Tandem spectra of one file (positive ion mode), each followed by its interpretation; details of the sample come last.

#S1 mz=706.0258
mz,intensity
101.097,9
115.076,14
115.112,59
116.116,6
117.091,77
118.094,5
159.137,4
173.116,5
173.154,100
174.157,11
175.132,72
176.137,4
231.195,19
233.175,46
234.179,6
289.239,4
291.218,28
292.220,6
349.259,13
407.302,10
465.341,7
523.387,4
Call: Small ions: 115.076 C6H11O2+, 101.097 C6H13O+. Retention time: 9.7 min.

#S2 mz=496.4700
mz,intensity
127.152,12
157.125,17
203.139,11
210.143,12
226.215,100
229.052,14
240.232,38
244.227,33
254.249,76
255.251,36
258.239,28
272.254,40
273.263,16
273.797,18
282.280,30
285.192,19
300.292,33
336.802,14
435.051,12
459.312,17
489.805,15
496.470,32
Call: Ion formula probably C31H62NO3+. Retention time: 9.9 min.

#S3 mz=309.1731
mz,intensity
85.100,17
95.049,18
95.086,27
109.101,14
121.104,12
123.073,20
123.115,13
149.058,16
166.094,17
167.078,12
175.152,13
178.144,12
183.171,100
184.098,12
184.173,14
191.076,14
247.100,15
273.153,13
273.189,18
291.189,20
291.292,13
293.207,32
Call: Ion formula probably C14H29O5S+. A better scan would help confirm this. Some main peaks are unassigned, so the spectrum may be mixed. Retention time: 5.3 min.

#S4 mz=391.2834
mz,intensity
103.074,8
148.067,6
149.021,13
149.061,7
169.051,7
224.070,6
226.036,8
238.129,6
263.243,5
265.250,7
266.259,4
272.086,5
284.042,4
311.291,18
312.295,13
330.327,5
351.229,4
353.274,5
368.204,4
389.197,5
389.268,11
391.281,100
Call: Ion formula probably C24H39O4+. Retention time: 7.6 min.

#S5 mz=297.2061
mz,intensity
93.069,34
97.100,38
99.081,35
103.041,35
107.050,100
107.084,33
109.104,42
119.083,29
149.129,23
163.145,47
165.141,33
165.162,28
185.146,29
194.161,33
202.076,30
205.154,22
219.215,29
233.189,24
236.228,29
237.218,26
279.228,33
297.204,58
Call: Ion formula probably C17H29O4+. Some main peaks are unassigned, so the spectrum may be mixed. Retention time: 5.0 min.

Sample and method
Organism: Homo sapiens
Mass spectrometer: maXis
Preparation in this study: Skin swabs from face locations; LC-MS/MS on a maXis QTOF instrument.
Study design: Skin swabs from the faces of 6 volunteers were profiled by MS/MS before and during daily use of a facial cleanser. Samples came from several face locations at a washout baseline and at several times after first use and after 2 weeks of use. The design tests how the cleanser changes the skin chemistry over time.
Material: facial skin swab
Time: day 14, 24 hours after use
Treatment: Colgate facial cleanser
Dataset: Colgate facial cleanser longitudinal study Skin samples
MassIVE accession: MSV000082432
